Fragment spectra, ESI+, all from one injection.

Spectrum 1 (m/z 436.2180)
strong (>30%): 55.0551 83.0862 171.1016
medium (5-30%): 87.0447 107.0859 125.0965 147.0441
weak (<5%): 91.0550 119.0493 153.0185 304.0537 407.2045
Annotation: Small ions: 171.1016 C9H15O3+, 125.0965 C8H13O+, 107.0859 C8H11+. Energy setting: 27.5.

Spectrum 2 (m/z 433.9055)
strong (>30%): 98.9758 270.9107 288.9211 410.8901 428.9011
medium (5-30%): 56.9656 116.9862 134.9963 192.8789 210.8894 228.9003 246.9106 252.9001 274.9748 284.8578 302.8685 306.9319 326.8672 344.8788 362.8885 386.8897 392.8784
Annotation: Reads as inorganic or metal-containing ion. Energy setting: 27.5.

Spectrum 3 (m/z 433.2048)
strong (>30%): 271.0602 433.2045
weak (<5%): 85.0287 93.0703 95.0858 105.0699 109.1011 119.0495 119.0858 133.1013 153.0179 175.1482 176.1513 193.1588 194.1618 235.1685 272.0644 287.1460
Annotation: Formula candidates: C24H33O5S+ (score 0.16, explains 78%). Energy setting: 27.5.

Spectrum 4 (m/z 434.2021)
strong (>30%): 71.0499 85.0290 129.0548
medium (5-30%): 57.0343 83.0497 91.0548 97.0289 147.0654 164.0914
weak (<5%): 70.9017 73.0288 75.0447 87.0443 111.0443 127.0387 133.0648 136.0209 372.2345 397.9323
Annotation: Main product ions: 129.0548 C6H9O3+, 85.0290 C4H5O2+, 71.0499 C4H7O+. Tentatively CC1OC(OC2C(OCc3ccccc3)OC(CO)C(O)C2O)C(O)C(O)C1O or a related isomer (C19H28O10, [M+NH4]+). Likely class: Organooxygen compounds. Energy setting: 27.5.
Possible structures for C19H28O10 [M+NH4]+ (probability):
- hydrangeifolin I, CC1OC(OCC2OC(OCc3ccccc3)C(O)C(O)C2O)C(O)C(O)C1O (0.15)
- CC1OC(OC2C(OCc3ccccc3)OC(CO)C(O)C2O)C(O)C(O)C1O (0.12)
- none of these (0.73)

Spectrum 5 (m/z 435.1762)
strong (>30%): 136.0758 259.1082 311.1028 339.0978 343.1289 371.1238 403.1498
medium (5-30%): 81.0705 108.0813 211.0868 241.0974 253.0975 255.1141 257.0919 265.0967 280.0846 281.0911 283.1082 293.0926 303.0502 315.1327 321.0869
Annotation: Losses from the precursor: CH4O to 403.1498. Fragment formulas: 403.1498 C20H23N2O7+, 371.1238 C19H19N2O6+. C21H27N2O8+; most likely C21H26N2O8 as [M+H]+. No structure assigned. Energy setting: 27.5.

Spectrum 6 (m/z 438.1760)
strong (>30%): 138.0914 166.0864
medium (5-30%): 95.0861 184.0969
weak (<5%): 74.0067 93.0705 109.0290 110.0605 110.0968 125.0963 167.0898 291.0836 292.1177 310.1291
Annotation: Peaks explained: 166.0864 C9H12NO2+, 138.0914 C8H12NO+. Ion formula probably C21H28NO9+. Energy setting: 27.5.

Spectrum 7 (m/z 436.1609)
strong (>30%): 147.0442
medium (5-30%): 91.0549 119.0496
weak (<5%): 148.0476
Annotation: Ion formula probably C21H26NO9+. Energy setting: 27.5.

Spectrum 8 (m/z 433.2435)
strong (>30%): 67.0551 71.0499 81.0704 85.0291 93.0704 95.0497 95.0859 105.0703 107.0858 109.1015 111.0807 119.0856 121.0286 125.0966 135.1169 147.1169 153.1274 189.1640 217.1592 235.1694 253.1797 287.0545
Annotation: Losses from the precursor: C6H12O6 to 253.1797. Main product ions: 253.1797 C15H25O3+, 235.1694 C15H23O2+, 121.0286 C7H5O2+, 107.0858 C8H11+. C21H37O9+; most likely C21H36O9 as [M+H]+. No structure assigned. Energy setting: 27.5.

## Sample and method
Species named by the depositors: Bergenia purpurascens
MS platform: Q Exactive
Study: Reference metabolome of Bergenia purpurascens, several tissues, redundant spectra removed
